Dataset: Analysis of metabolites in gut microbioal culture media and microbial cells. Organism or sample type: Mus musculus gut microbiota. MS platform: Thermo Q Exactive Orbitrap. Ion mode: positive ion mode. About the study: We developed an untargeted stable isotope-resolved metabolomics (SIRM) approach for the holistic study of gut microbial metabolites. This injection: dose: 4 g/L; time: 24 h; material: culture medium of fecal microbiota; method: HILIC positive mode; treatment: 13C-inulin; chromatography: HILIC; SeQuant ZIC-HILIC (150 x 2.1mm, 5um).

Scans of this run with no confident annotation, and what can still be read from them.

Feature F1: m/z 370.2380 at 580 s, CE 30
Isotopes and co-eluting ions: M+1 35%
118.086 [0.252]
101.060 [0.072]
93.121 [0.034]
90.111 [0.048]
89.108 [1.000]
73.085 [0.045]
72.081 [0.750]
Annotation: By mass alone: 118.086 C5H12NO2+, 101.060 C5H9O2+, 89.108 C4H13N2+, 72.081 C4H10N+. No formula scored well. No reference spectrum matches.

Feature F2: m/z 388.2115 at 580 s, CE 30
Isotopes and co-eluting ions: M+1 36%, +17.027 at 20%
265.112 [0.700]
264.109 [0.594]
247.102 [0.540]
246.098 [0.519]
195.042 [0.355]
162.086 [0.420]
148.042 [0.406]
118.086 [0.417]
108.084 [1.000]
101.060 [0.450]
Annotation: Tentative composition C22H30NO5+. The call may need more than this one scan. Much of the strong signal is not assigned to this ion.

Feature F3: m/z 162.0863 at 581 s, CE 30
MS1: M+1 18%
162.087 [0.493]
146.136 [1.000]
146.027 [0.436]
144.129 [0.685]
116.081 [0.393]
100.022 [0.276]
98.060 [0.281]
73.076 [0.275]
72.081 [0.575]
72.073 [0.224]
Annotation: Losses from the precursor: CH2O2 to 116.081. By mass alone: 73.076 C3H9N2+. No formula scored well. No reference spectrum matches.

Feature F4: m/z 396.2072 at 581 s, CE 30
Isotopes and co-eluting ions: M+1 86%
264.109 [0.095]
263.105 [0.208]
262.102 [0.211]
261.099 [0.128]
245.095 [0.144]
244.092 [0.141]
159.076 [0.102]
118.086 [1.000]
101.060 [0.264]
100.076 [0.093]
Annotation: By mass alone: 159.076 C6H11N2O3+, 118.086 C5H12NO2+, 101.060 C5H9O2+, 100.076 C5H10NO+. No formula scored well. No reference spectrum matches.

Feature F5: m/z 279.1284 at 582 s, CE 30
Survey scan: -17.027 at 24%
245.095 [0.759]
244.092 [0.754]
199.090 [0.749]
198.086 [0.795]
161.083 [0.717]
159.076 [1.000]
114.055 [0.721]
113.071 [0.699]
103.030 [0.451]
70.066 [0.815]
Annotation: Losses from the precursor: H2O + NH3 to 244.092. By mass alone: 159.076 C6H11N2O3+, 114.055 C5H8NO2+, 113.071 C5H9N2O+, 70.066 C4H8N+. Often a marker: 70.066 (proline immonium); isomers are possible. No formula scored well. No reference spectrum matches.

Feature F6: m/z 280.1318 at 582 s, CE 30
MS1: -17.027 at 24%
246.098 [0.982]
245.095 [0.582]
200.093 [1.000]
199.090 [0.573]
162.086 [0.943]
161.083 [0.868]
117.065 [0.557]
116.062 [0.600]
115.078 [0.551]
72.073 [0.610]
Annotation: Losses from the precursor: H2O + NH3 to 245.095. No formula scored well. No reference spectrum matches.

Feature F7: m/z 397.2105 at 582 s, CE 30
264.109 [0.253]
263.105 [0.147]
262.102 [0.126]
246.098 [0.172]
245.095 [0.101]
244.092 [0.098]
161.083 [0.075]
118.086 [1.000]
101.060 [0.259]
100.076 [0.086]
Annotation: By mass alone: 118.086 C5H12NO2+, 101.060 C5H9O2+, 100.076 C5H10NO+. No formula scored well. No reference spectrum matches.

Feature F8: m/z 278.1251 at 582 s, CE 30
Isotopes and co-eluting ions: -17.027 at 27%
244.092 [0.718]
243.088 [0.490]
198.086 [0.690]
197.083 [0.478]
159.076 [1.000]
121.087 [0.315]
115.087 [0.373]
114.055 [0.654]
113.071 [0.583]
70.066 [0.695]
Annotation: Losses from the precursor: H2O + NH3 to 243.088. By mass alone: 159.076 C6H11N2O3+, 115.087 C5H11N2O+, 114.055 C5H8NO2+, 113.071 C5H9N2O+, 70.066 C4H8N+. Often a marker: 70.066 (proline immonium); isomers are possible. No formula scored well. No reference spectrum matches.

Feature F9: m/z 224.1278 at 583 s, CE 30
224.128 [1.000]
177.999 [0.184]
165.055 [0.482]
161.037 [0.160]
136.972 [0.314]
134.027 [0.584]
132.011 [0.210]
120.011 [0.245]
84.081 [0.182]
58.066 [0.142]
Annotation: Tentative composition C12H18NO3+. The spectrum may be mixed.

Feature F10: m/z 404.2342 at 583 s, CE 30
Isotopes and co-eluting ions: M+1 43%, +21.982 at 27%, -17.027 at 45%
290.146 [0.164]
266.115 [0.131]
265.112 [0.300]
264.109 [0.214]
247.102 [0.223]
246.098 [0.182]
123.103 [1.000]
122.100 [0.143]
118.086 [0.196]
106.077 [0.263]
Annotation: Tentative composition C16H31N6O6+. What was isolated is the M+1 isotope of that ion.

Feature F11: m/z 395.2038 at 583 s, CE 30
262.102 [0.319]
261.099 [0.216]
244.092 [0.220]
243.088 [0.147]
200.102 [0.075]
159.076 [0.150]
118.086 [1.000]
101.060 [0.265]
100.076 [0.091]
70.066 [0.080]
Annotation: By mass alone: 159.076 C6H11N2O3+, 118.086 C5H12NO2+, 101.060 C5H9O2+, 100.076 C5H10NO+, 70.066 C4H8N+. No formula scored well. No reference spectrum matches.

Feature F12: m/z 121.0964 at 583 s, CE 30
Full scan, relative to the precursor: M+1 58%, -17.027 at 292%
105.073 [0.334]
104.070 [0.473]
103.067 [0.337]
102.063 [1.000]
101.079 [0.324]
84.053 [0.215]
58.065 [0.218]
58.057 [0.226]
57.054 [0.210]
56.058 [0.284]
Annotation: Losses from the precursor: NH3 to 104.070. By mass alone: 58.065 C3H8N+. No formula scored well. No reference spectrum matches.

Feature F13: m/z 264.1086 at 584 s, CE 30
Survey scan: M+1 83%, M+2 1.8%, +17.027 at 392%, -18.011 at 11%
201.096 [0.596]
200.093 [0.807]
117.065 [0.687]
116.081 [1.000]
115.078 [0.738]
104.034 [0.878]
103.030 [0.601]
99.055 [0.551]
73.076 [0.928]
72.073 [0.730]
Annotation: Losses from the precursor: CH2O2 + H2O to 200.093. By mass alone: 99.055 C4H7N2O+, 73.076 C3H9N2+. No formula scored well. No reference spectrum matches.

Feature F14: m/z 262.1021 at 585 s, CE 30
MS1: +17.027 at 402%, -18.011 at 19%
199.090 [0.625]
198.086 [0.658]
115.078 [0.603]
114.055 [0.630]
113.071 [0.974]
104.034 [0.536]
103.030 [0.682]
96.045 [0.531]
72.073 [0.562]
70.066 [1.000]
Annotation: Losses from the precursor: CH2O2 + H2O to 198.086. By mass alone: 114.055 C5H8NO2+, 113.071 C5H9N2O+, 96.045 C5H6NO+, 70.066 C4H8N+. Often a marker: 70.066 (proline immonium); isomers are possible. No formula scored well. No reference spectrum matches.

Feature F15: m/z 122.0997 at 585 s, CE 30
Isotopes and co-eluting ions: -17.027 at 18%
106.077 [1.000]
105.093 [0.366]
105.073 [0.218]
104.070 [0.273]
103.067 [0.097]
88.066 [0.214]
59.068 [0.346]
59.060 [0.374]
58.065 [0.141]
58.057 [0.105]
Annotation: Losses from the precursor: NH3 to 105.073. No formula scored well. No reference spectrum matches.

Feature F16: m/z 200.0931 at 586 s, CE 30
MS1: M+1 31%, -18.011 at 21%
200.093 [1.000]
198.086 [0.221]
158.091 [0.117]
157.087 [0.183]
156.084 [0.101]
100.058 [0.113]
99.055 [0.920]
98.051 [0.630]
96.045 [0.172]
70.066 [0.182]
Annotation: Losses from the precursor: HNCO to 157.087. By mass alone: 96.045 C5H6NO+, 70.066 C4H8N+. Often a marker: 70.066 (proline immonium); isomers are possible. No formula scored well. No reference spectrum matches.

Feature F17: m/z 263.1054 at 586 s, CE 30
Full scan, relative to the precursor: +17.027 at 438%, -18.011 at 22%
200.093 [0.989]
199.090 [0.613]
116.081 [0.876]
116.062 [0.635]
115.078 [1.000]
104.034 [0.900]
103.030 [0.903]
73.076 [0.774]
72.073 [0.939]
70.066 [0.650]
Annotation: Losses from the precursor: CH2O2 + H2O to 199.090. By mass alone: 73.076 C3H9N2+, 70.066 C4H8N+. Often a marker: 70.066 (proline immonium); isomers are possible. No formula scored well. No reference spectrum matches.

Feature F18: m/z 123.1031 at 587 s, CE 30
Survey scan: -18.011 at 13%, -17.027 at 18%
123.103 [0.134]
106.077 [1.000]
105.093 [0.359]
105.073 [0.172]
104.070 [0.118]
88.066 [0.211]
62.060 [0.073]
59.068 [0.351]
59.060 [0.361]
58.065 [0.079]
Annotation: Losses from the precursor: NH3 to 106.077, H2O to 105.093, H2O + NH3 to 88.066. By mass alone: 58.065 C3H8N+. No formula scored well. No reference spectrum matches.

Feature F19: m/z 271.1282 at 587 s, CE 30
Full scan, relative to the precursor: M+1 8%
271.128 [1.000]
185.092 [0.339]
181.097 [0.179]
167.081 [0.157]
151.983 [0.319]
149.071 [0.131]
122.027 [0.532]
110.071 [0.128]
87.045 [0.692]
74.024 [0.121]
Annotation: By mass alone: 110.071 C5H8N3+, 87.045 C4H7O2+, 74.024 C2H4NO2+. Often a marker: 110.071 (histidine immonium); isomers are possible. No formula scored well. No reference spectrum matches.

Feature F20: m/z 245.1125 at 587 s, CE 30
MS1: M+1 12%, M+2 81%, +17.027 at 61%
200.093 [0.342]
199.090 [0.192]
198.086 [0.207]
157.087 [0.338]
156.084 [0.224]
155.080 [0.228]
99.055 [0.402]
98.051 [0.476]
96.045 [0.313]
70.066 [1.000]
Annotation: Losses from the precursor: C6H10O4 to 99.055. By mass alone: 99.055 C4H7N2O+, 96.045 C5H6NO+, 70.066 C4H8N+. Often a marker: 70.066 (proline immonium); isomers are possible. No formula scored well. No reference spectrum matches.

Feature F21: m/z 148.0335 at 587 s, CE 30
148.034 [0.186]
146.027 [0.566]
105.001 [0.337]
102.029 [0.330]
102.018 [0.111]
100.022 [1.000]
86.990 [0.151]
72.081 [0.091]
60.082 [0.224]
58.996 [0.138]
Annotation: C5H8NO2S+; most likely C5H7NO2S as [M+H]+. No structure assigned. Class: Carboxylic acids and derivatives. What was isolated is the M+2 isotope of that ion. Estimated probability 0.81. The spectrum may be mixed.

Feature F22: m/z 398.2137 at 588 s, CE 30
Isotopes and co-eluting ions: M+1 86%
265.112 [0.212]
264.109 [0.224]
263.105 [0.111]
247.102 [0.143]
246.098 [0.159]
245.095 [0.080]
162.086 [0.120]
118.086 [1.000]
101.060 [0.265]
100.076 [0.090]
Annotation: By mass alone: 118.086 C5H12NO2+, 101.060 C5H9O2+, 100.076 C5H10NO+. No formula scored well. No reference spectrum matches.

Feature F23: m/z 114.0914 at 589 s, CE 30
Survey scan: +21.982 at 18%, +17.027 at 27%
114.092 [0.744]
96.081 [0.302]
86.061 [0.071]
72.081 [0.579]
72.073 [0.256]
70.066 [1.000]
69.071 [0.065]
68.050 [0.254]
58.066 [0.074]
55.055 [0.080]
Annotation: C6H12NO+; most likely C6H11NO as [M+H]+. No structure assigned. Estimated probability 0.74.
Peak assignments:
m/z 114.092 C6H12NO+ (precursor)
m/z 96.081 C6H10N+ (loss of H2O)
m/z 86.061 C4H8NO+ (loss of C2H4)
m/z 72.081 C4H10N+ (loss of C2H2O)
m/z 70.066 C4H8N+ (loss of C2H4O)
m/z 69.071 C5H9+ (loss of CH3NO)
m/z 68.050 C4H6N+ (loss of C2H6O)
m/z 58.066 C3H8N+ (loss of C3H4O)
m/z 55.055 C4H7+ (loss of C2H5NO)

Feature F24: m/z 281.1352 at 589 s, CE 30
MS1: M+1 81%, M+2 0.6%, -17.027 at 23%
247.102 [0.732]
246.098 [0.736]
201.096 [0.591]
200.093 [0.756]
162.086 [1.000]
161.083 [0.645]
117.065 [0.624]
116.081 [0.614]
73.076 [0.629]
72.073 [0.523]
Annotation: Losses from the precursor: H2O + NH3 to 246.098. By mass alone: 73.076 C3H9N2+. No formula scored well. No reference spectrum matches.

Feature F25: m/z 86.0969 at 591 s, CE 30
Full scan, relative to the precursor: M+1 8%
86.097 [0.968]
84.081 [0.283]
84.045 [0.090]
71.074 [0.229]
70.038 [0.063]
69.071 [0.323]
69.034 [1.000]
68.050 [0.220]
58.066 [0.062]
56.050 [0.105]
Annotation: Tentative composition C5H12N+.

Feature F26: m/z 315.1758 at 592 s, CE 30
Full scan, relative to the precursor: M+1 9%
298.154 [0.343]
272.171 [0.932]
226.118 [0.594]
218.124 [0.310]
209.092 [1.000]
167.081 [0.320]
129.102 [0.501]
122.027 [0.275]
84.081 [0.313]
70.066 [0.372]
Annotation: Losses from the precursor: HNCO to 272.171. By mass alone: 84.081 C5H10N+, 70.066 C4H8N+. Often a marker: 84.081 (lysine or pipecolate immonium), 70.066 (proline immonium); isomers are possible. No formula scored well. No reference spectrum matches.

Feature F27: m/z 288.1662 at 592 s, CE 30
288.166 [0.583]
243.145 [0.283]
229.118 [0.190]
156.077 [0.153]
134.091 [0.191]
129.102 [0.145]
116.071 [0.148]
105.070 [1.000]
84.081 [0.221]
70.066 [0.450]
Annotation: Losses from the precursor: CH3NO to 243.145. By mass alone: 156.077 C6H10N3O2+, 129.102 C6H13N2O+, 84.081 C5H10N+, 70.066 C4H8N+. Often a marker: 84.081 (lysine or pipecolate immonium), 70.066 (proline immonium); isomers are possible. Ranked ion formulas (unconfirmed): C11H22N5O4+, score 0.36. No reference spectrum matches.

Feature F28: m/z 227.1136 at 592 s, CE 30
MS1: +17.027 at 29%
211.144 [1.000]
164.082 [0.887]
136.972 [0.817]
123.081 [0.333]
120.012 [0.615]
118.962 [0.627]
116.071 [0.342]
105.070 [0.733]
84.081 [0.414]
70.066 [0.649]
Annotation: Tentative composition C9H15N4O3+.

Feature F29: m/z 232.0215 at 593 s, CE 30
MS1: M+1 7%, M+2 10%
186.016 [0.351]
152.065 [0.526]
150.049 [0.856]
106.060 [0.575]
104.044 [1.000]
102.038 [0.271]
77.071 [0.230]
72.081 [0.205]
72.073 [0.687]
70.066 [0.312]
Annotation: Losses from the precursor: CH2O2 to 186.016, SO3 to 152.065. By mass alone: 77.071 C2H9N2O+. No formula scored well. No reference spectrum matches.

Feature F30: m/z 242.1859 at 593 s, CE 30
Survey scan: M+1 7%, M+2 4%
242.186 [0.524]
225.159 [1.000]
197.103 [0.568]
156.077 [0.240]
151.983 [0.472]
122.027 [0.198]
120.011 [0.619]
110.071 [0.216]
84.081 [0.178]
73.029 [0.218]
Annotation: The ion is C12H24N3O2+. A better scan would help confirm this. Estimated probability 0.94.
Chance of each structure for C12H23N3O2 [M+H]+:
3-(4-aminobutyl)-6-(2-methylpropyl)piperazine-2,5-dione, CC(C)CC1NC(=O)C(CCCCN)NC1=O: 33%
3-(4-aminobutyl)-6-[(2S)-butan-2-yl]piperazine-2,5-dione, CCC(C)C1NC(=O)C(CCCCN)NC1=O (in silico): 8%
other: 59%
Peak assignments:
m/z 242.186 C12H24N3O2+ (precursor)
m/z 225.159 C12H21N2O2+ (loss of NH3)
m/z 156.077 C6H10N3O2+ (loss of C6H14)
m/z 110.071 C5H8N3+ (loss of C7H16O2)
m/z 84.081 C5H10N+ (loss of C7H14N2O2)
m/z 73.029 C3H5O2+ (loss of C9H19N3)
